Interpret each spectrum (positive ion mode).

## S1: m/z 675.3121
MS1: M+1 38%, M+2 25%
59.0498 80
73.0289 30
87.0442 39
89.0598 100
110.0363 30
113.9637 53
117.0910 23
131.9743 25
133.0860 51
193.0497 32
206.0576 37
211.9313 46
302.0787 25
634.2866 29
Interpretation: Low-mass fragments fit 117.0910 C6H13O2+, 89.0598 C4H9O2+, 87.0442 C4H7O2+, 73.0289 C3H5O2+, 59.0498 C3H7O+. Formula: undetermined. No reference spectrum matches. Observed at 12.6 min. Energy setting: 30.

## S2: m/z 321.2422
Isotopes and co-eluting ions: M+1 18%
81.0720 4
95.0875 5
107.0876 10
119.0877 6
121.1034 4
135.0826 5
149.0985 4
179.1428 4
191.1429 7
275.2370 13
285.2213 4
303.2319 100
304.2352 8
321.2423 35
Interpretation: [M+H]+ of C20H32O3; a weak lead is 12,15-Epoxy-13,14-dimethyloctadeca-12,14,16-trienoic acid, CC=Cc1oc(CCCCCCCCCCC(=O)O)c(C)c1C or something close to it. Observed at 12.5 min. Energy setting: 30.
Assigned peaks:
m/z 179.1428 C12H19O+
m/z 191.1429 C13H19O+
m/z 275.2370 C19H31O+ (loss of CH2O2)
m/z 303.2319 C20H31O2+ (loss of H2O)
m/z 321.2423 C20H33O3+ precursor
Possible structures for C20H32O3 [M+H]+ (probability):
12,15-Epoxy-13,14-dimethyloctadeca-12,14,16-trienoic acid, CC=Cc1oc(CCCCCCCCCCC(=O)O)c(C)c1C (56%)
6-Oxocativic acid, CC1=CC(=O)C2C(C)(C)CCCC2(C)C1CCC(C)CC(=O)O (6%)
none of these (38%)

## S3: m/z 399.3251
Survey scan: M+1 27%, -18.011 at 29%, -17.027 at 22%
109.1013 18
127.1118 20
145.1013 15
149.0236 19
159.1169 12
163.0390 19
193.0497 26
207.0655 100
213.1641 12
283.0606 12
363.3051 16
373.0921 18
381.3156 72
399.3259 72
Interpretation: Tentative composition C27H43O2+. Observed at 12.3 min. Energy setting: 30.
Assigned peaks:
m/z 109.1013 C8H13+
m/z 127.1118 C8H15O+
m/z 145.1013 C11H13+
m/z 159.1169 C12H15+
m/z 213.1641 C16H21+
m/z 363.3051 C27H39+ (loss of 2 H2O)
m/z 381.3156 C27H41O+ (loss of H2O)
m/z 399.3259 C27H43O2+ precursor

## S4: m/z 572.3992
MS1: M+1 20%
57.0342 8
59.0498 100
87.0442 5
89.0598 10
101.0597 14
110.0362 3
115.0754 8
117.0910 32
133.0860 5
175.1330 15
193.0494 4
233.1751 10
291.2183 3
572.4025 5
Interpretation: Tentative composition C27H58NO11+. Observed at 12.9 min. Energy setting: 30.
Assigned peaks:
m/z 57.0342 C3H5O+
m/z 59.0498 C3H7O+
m/z 87.0442 C4H7O2+
m/z 89.0598 C4H9O2+
m/z 101.0597 C5H9O2+
m/z 115.0754 C6H11O2+
m/z 117.0910 C6H13O2+
m/z 175.1330 C9H19O3+
m/z 233.1751 C12H25O4+
m/z 572.4025 C27H58NO11+ precursor

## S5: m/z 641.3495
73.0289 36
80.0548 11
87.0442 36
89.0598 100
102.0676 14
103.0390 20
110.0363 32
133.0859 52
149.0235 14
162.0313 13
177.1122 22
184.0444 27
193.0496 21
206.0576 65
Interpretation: Tentative composition C29H49N6O10+. The call may need more than this one scan. The spectrum may be mixed. Observed at 12.0 min. Energy setting: 30.
Assigned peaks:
m/z 73.0289 C3H5O2+
m/z 87.0442 C4H7O2+
m/z 89.0598 C4H9O2+
m/z 103.0390 C4H7O3+
m/z 110.0363 C6H6O2+•
m/z 149.0235 C8H5O3+
m/z 162.0313 C9H6O3+•
m/z 177.1122 C8H17O4+
m/z 184.0444 C4H10NO7+
m/z 193.0496 C10H9O4+
m/z 206.0576 C11H10O4+•

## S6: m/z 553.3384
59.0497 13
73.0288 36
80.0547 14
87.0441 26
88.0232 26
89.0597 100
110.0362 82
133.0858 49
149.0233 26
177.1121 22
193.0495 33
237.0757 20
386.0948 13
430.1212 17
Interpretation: Low-mass fragments fit 89.0597 C4H9O2+, 87.0441 C4H7O2+, 73.0288 C3H5O2+, 59.0497 C3H7O+. Formula: undetermined. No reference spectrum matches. The spectrum may be mixed. Observed at 11.6 min. Energy setting: 30.

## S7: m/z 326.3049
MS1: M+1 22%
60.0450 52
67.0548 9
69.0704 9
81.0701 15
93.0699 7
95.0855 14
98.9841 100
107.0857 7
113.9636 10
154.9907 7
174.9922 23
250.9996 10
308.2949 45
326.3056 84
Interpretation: Ion C20H40NO2+, likely [M+H]+ of C20H39NO2; structure open. Observed at 12.7 min. Energy setting: 30.

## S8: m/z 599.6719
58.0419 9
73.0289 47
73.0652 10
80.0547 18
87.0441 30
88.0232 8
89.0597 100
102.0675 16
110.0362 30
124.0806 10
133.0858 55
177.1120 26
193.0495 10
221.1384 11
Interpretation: Low-mass fragments fit 89.0597 C4H9O2+, 87.0441 C4H7O2+, 73.0652 C4H9O+, 73.0289 C3H5O2+. Formula: undetermined. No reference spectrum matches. The spectrum may be mixed. Observed at 11.4 min. Energy setting: 30.

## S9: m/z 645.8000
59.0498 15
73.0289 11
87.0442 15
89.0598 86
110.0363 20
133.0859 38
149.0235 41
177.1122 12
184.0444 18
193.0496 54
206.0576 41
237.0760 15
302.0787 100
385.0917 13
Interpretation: Low-mass fragments fit 89.0598 C4H9O2+, 87.0442 C4H7O2+, 73.0289 C3H5O2+, 59.0498 C3H7O+. Formula: undetermined. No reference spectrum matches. The spectrum may be mixed. Observed at 12.4 min. Energy setting: 30.

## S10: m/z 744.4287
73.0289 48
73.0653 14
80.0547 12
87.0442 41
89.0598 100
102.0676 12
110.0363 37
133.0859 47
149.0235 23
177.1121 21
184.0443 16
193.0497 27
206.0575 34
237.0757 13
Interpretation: Low-mass fragments fit 89.0598 C4H9O2+, 87.0442 C4H7O2+, 73.0653 C4H9O+, 73.0289 C3H5O2+. Ranked ion formulas (unconfirmed): C34H67NO14P+ (93% of fragment height). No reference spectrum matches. Observed at 12.1 min. Energy setting: 30.

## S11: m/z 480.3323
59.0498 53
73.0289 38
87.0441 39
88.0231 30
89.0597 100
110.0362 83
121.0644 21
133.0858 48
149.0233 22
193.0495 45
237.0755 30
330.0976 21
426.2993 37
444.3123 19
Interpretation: Tentative composition C27H46NO6+. Class: Steroids and steroid derivatives. The spectrum may be mixed. Observed at 11.8 min. Energy setting: 30.
Assigned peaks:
m/z 59.0498 C3H7O+
m/z 73.0289 C3H5O2+
m/z 87.0441 C4H7O2+
m/z 110.0362 C6H6O2+•
m/z 121.0644 C8H9O+
m/z 149.0233 C8H5O3+
m/z 193.0495 C10H9O4+
m/z 237.0755 C12H13O5+
m/z 426.2993 C27H40NO3+ (loss of 3 H2O)
m/z 444.3123 C27H42NO4+ (loss of 2 H2O)
Possible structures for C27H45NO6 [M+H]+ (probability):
CC(CCC(=O)NCCC(=O)O)C1CCC2C3C(O)CC4CC(O)CCC4(C)C3CC(O)C12C (4%)
CC(CCNC(=O)CCC(=O)O)C1CCC2C3C(O)C(O)C4CC(O)CCC4(C)C3CCC12C (4%)
Cholylsarcosine, CC(CCC(=O)N(C)CC(=O)O)C1CCC2C3C(O)CC4CC(O)CCC4(C)C3CC(O)C12C (3%)
none of these (89%)

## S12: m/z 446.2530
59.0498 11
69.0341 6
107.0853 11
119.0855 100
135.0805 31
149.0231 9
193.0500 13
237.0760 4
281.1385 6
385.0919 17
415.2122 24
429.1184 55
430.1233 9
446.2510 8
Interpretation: Tentative composition C25H36NO6+. The spectrum may be mixed. Observed at 12.8 min. Energy setting: 30.
Assigned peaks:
m/z 59.0498 C3H7O+
m/z 69.0341 C4H5O+
m/z 107.0853 C8H11+
m/z 119.0855 C9H11+
m/z 135.0805 C9H11O+
m/z 149.0231 C8H5O3+
m/z 193.0500 C10H9O4+
m/z 237.0760 C12H13O5+
m/z 281.1385 C15H21O5+
m/z 415.2122 C24H31O6+ (loss of CH5N)
m/z 446.2510 C25H36NO6+ precursor

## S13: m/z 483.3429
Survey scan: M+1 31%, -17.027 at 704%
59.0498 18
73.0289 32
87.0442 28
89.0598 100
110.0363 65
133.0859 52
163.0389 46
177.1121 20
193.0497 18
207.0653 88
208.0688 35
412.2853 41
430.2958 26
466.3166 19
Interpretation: [M+NH4]+ of C26H43NO6; a weak lead is glycocholic acid, CC(CCC(=O)NCC(=O)O)C1CCC2C3C(O)CC4CC(O)CCC4(C)C3CC(O)C12C or something close to it. Another ion of the same compound would help confirm this. Observed at 11.6 min. Energy setting: 30.
Assigned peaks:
m/z 59.0498 C3H7O+
m/z 73.0289 C3H5O2+
m/z 87.0442 C4H7O2+
m/z 110.0363 C6H6O2+•
m/z 163.0389 C9H7O3+
m/z 193.0497 C10H9O4+
m/z 207.0653 C11H11O4+
m/z 412.2853 C26H38NO3+ (loss of H9NO3)
m/z 430.2958 C26H40NO4+ (loss of 2 H2O + NH3)
m/z 466.3166 C26H44NO6+ (loss of NH3)

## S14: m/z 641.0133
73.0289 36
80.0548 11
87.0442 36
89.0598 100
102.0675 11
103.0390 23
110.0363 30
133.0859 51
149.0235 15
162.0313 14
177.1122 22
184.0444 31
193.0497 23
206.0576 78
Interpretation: Low-mass fragments fit 103.0390 C4H7O3+, 89.0598 C4H9O2+, 87.0442 C4H7O2+, 73.0289 C3H5O2+. Formula: undetermined. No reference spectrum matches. The spectrum may be mixed. Observed at 12.0 min. Energy setting: 30.

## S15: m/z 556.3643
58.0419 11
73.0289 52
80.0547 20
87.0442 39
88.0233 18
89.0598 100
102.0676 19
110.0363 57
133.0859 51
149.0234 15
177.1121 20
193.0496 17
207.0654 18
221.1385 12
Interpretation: Low-mass fragments fit 89.0598 C4H9O2+, 87.0442 C4H7O2+, 73.0289 C3H5O2+. Formula: undetermined. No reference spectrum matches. The spectrum may be mixed. Observed at 11.8 min. Energy setting: 30.

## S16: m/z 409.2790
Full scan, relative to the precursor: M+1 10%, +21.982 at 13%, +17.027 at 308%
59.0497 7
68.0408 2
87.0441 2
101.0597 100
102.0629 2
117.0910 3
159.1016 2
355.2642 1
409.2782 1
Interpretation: Ion C20H41O8+, likely [M+H]+ of C20H40O8; structure open. Observed at 12.1 min. Energy setting: 30.
Assigned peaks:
m/z 59.0497 C3H7O+
m/z 101.0597 C5H9O2+
m/z 409.2782 C20H41O8+ precursor

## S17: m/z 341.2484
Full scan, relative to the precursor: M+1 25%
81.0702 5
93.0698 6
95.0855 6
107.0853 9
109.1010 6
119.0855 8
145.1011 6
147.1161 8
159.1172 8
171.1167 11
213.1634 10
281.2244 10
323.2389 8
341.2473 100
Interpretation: Ion C23H33O2+, likely [M+H-2H2O]+ of C23H36O4; structure open. Observed at 11.7 min. Energy setting: 30.
Assigned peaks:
m/z 81.0702 C6H9+
m/z 93.0698 C7H9+
m/z 95.0855 C7H11+
m/z 107.0853 C8H11+
m/z 109.1010 C8H13+
m/z 119.0855 C9H11+
m/z 145.1011 C11H13+
m/z 147.1161 C11H15+
m/z 159.1172 C12H15+
m/z 171.1167 C13H15+
m/z 213.1634 C16H21+
m/z 341.2473 C23H33O2+ precursor
Possible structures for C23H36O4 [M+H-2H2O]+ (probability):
CC(CC(=O)O)C1CCC2C3C=CC4CC(O)CCC4(C)C3CC(O)C12C (8%)
CC(CC(=O)O)C1C=CC2C3C(O)CC4CC(O)CCC4(C)C3CCC12C (in silico) (3%)
none of these (89%)

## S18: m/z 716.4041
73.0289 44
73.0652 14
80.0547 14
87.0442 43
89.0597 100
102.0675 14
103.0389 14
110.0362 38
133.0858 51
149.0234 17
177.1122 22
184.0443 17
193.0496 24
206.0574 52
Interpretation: Low-mass fragments fit 103.0389 C4H7O3+, 89.0597 C4H9O2+, 87.0442 C4H7O2+, 73.0652 C4H9O+, 73.0289 C3H5O2+. Formula: undetermined. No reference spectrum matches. Observed at 12.0 min. Energy setting: 30.

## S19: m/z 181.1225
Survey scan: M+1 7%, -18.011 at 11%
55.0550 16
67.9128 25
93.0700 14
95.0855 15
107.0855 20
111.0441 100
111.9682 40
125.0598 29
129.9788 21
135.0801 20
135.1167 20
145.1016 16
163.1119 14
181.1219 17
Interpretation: Ion C11H17O2+, likely [M+H]+ of C11H16O2; structure open. Observed at 11.9 min. Energy setting: 30.
Assigned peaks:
m/z 55.0550 C4H7+
m/z 93.0700 C7H9+ (loss of C4H8O2)
m/z 95.0855 C7H11+ (loss of C4H6O2)
m/z 107.0855 C8H11+ (loss of C3H6O2)
m/z 111.0441 C6H7O2+ (loss of C5H10)
m/z 125.0598 C7H9O2+ (loss of C4H8)
m/z 135.0801 C9H11O+ (loss of C2H6O)
m/z 135.1167 C10H15+ (loss of CH2O2)
m/z 145.1016 C11H13+ (loss of 2 H2O)
m/z 163.1119 C11H15O+ (loss of H2O)
m/z 181.1219 C11H17O2+ precursor

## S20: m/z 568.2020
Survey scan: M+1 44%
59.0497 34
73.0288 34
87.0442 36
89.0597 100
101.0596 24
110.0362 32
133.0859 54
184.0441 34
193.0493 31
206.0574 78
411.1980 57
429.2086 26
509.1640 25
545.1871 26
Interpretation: Tentative composition C26H34NO13+. Observed at 12.0 min. Energy setting: 30.
Assigned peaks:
m/z 59.0497 C3H7O+
m/z 73.0288 C3H5O2+
m/z 87.0442 C4H7O2+
m/z 89.0597 C4H9O2+
m/z 101.0596 C5H9O2+
m/z 110.0362 C6H6O2+•
m/z 193.0493 C10H9O4+
m/z 206.0574 C11H10O4+•
m/z 509.1640 C24H29O12+ (loss of C2H5NO)

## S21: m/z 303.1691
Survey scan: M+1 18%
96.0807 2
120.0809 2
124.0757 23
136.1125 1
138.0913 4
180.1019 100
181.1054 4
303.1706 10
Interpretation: Tentative composition C17H23N2O3+. Observed at 12.4 min. Energy setting: 30.
Assigned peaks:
m/z 124.0757 C7H10NO+
m/z 138.0913 C8H12NO+
m/z 180.1019 C10H14NO2+
m/z 303.1706 C17H23N2O3+ precursor

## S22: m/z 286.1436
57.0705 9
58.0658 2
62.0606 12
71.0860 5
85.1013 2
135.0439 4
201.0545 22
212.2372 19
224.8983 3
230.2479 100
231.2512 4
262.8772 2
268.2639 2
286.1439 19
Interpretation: Composition C17H20NO3+; not identified further. The spectrum may be mixed. Observed at 12.5 min. Energy setting: 30.

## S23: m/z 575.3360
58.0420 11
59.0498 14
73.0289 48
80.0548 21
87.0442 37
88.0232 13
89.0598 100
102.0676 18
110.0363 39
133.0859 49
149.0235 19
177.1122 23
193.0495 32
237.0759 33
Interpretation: Low-mass fragments fit 89.0598 C4H9O2+, 87.0442 C4H7O2+, 73.0289 C3H5O2+, 59.0498 C3H7O+. Formula: undetermined. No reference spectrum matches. The spectrum may be mixed. Observed at 11.5 min. Energy setting: 30.

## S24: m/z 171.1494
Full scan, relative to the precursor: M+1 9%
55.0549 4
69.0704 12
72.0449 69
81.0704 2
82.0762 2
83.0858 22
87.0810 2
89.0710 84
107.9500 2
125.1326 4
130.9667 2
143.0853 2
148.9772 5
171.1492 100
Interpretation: Ion C9H19N2O+, likely [M+H]+ of C9H18N2O; structure open. Observed at 11.8 min. Energy setting: 30.
Assigned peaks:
m/z 55.0549 C4H7+
m/z 69.0704 C5H9+
m/z 72.0449 C3H6NO+ (loss of C6H13N)
m/z 83.0858 C6H11+ (loss of C3H8N2O)
m/z 89.0710 C3H9N2O+ (loss of C6H10)
m/z 171.1492 C9H19N2O+ precursor
Possible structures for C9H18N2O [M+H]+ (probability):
3-Cyclohexyl-1,1-dimethylurea, CN(C)C(=O)NC1CCCCC1 (28%)
none of these (72%)

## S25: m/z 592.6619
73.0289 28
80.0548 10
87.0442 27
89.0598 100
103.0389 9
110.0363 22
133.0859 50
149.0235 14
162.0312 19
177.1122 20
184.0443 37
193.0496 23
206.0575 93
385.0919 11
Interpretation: Low-mass fragments fit 103.0389 C4H7O3+, 89.0598 C4H9O2+, 87.0442 C4H7O2+, 73.0289 C3H5O2+. Formula: undetermined. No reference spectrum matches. The spectrum may be mixed. Observed at 11.9 min. Energy setting: 30.

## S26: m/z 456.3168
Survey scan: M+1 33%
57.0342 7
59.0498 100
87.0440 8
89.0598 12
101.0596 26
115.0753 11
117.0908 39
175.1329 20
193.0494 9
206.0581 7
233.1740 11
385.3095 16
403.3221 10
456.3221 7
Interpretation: Ranked ion formulas (unconfirmed): C21H46NO9+ (83% of fragment height). If right, neutral C21H42O9, [M+NH4]+. Under C21H46NO9+: main product ions: 233.1740 C12H25O4+, 193.0494 C10H9O4+, 175.1329 C9H19O3+, 117.0908 C6H13O2+, 115.0753 C6H11O2+, 101.0596 C5H9O2+, 89.0598 C4H9O2+, 87.0440 C4H7O2+, 59.0498 C3H7O+, 57.0342 C3H5O+. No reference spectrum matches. Observed at 12.2 min. Energy setting: 30.

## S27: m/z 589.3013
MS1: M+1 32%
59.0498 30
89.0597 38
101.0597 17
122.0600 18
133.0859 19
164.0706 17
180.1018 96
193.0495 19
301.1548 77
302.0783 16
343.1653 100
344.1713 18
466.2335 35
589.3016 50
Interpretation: Tentative composition C33H41N4O6+. The call may need more than this one scan. Observed at 12.4 min. Energy setting: 30.
Assigned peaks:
m/z 59.0498 C3H7O+
m/z 101.0597 C5H9O2+
m/z 122.0600 C7H8NO+
m/z 164.0706 C9H10NO2+
m/z 180.1018 C10H14NO2+
m/z 193.0495 C10H9O4+
m/z 301.1548 C17H21N2O3+
m/z 343.1653 C19H23N2O4+
m/z 466.2335 C26H32N3O5+
m/z 589.3016 C33H41N4O6+ precursor
Possible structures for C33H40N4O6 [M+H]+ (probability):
C=CC1=C(C)C(CC2=NC(=Cc3[nH]c(CC4NC(=O)C(C)=C4CC)c(C)c3CCC(=O)O)C(CCC(=O)O)=C2C)NC1=O (29%)
none of these (71%)

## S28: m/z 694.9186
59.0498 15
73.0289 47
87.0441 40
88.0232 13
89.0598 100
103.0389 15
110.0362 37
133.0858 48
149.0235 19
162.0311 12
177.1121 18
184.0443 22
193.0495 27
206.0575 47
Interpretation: Low-mass fragments fit 103.0389 C4H7O3+, 89.0598 C4H9O2+, 87.0441 C4H7O2+, 73.0289 C3H5O2+, 59.0498 C3H7O+. Formula: undetermined. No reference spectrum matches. Observed at 12.0 min. Energy setting: 30.

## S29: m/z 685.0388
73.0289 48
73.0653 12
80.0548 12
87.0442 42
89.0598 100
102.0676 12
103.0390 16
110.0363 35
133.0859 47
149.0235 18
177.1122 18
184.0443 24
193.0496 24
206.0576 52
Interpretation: Low-mass fragments fit 103.0390 C4H7O3+, 89.0598 C4H9O2+, 87.0442 C4H7O2+, 73.0653 C4H9O+, 73.0289 C3H5O2+. Formula: undetermined. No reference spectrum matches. Observed at 12.0 min. Energy setting: 30.

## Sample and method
MS platform: Thermo Scientific Q Exactive Plus
Repository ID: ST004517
